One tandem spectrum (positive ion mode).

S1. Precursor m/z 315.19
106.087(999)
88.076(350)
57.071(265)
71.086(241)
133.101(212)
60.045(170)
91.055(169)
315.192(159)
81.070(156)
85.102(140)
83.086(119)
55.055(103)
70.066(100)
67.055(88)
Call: Low-mass fragments fit 133.101 C10H13+, 106.087 C4H12NO2+, 91.055 C7H7+, 88.076 C4H10NO+, 85.102 C6H13+, 83.086 C6H11+, 81.070 C6H9+, 71.086 C5H11+, 70.066 C4H8N+, 67.055 C5H7+, 60.045 C2H6NO+. Possible markers: 91.055 (benzyl or tropylium). No formula scored well. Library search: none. Retention 5.1 min.

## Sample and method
Species: Euphorbiaceae
MS platform: Q-Exactive Plus
Preparation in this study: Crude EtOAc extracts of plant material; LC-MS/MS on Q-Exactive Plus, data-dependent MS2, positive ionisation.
Material: plant crude extract
Method: Q-Exactive Plus, ddMS2, positive mode
Extract: ethyl acetate
Setting: New Caledonia
Study: New Caledonian Euphorbiaceae part2
